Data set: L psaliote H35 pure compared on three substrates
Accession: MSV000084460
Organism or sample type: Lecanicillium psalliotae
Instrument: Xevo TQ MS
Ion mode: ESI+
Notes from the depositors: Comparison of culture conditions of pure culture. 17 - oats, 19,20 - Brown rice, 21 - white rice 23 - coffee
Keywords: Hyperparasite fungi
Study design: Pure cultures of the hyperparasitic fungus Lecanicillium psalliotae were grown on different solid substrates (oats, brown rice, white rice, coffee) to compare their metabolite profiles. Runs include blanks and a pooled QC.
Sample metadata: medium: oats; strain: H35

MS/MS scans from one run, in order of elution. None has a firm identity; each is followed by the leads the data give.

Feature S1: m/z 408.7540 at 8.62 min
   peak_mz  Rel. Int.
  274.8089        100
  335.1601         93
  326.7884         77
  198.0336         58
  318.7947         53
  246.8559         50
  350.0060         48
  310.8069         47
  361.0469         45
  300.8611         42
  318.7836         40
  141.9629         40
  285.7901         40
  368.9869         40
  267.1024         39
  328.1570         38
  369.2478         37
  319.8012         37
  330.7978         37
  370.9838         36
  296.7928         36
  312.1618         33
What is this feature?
Reads as inorganic or metal-containing ion.

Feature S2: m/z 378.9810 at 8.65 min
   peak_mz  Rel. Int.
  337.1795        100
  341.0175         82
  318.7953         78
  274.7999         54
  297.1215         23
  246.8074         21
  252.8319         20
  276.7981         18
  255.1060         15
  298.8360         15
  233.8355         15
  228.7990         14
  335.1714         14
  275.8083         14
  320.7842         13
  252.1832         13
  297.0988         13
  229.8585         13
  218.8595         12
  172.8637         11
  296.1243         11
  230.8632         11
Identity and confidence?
Reads as inorganic or metal-containing ion.

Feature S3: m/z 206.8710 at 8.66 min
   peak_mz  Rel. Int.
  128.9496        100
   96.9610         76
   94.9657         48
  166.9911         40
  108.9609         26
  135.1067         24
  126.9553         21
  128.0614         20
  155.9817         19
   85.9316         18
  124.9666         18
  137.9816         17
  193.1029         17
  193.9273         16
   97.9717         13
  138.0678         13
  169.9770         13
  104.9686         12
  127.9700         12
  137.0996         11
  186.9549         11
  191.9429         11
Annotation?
Reads as inorganic or metal-containing ion.

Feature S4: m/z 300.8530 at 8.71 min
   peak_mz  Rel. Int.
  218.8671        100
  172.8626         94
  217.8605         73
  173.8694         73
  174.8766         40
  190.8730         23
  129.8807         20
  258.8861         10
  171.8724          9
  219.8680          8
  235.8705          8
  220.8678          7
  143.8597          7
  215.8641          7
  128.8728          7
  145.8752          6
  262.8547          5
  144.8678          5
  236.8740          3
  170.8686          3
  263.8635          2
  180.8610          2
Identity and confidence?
Reads as inorganic or metal-containing ion.

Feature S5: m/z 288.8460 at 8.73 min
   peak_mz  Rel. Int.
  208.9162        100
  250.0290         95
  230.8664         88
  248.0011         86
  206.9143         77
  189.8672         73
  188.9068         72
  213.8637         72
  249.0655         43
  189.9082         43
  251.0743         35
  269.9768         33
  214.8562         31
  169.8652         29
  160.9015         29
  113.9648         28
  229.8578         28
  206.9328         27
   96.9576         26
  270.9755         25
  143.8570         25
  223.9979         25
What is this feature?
Reads as inorganic or metal-containing ion.

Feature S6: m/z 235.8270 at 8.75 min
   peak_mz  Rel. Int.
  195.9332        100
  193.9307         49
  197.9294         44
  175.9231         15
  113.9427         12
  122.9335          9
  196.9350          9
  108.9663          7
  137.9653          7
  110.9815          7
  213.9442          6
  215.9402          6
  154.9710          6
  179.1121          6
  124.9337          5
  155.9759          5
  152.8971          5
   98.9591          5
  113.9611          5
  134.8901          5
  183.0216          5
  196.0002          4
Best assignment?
Reads as inorganic or metal-containing ion.

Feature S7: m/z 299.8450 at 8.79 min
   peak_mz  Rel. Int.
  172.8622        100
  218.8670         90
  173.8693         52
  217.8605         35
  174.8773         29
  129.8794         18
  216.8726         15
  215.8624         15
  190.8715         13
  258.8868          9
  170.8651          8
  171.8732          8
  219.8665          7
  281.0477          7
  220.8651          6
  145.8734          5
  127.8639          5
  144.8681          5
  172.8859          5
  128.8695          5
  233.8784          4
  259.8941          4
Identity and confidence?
Reads as inorganic or metal-containing ion.

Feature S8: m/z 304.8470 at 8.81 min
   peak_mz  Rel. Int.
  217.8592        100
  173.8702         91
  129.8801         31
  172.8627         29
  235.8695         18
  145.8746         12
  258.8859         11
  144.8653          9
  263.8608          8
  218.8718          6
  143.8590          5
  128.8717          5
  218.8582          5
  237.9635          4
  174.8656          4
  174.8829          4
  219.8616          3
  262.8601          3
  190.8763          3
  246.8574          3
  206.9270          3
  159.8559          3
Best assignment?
Reads as inorganic or metal-containing ion.

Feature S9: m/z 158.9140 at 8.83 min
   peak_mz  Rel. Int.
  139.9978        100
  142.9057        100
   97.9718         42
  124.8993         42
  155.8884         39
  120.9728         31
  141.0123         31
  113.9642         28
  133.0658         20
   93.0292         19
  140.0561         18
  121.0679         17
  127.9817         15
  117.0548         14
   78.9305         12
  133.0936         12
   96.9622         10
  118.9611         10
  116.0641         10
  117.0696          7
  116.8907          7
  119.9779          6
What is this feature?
Unassigned.

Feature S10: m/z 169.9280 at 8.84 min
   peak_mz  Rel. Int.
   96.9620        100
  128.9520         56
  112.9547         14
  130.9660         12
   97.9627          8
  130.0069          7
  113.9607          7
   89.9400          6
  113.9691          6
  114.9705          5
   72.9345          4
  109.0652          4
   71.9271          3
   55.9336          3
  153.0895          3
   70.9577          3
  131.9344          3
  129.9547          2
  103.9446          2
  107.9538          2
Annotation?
Reads as inorganic or metal-containing ion.

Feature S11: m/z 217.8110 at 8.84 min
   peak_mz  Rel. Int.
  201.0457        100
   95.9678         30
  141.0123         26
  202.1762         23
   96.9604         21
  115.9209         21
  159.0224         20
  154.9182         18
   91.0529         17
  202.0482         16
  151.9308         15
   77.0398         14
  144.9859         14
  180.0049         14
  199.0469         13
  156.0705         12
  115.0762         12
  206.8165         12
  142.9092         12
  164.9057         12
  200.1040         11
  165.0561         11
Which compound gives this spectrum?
Not annotated.

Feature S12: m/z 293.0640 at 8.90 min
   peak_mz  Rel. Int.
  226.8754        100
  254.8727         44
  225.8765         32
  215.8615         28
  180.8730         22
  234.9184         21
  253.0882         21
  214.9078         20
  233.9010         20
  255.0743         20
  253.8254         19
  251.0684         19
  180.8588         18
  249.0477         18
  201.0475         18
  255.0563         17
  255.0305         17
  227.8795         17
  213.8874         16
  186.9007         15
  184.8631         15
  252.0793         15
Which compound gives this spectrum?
Reads as inorganic or metal-containing ion.

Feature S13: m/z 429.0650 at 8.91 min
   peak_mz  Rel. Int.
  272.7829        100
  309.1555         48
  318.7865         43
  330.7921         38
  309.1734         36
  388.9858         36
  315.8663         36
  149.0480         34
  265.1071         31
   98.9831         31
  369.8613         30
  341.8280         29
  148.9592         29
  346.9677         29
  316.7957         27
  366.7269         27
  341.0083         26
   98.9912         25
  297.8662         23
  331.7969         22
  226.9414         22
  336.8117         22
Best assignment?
Reads as inorganic or metal-containing ion.

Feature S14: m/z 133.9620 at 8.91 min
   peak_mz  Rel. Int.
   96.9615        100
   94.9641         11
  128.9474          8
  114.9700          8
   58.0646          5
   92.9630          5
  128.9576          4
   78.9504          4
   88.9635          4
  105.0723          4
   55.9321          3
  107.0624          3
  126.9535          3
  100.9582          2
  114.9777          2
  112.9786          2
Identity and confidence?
Reads as inorganic or metal-containing ion.

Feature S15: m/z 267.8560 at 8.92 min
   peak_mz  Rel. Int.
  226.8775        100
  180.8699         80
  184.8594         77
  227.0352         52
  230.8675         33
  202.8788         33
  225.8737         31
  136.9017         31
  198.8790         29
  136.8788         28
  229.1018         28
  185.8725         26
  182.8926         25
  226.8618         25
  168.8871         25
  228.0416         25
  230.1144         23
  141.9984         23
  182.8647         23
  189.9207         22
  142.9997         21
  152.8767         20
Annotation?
Reads as inorganic or metal-containing ion.

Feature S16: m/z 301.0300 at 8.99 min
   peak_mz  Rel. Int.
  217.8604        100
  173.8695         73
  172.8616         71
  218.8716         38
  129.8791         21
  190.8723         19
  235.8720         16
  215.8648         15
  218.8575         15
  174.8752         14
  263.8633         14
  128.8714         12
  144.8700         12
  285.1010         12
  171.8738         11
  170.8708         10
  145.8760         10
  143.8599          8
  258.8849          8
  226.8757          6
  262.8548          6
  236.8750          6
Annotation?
Reads as inorganic or metal-containing ion.
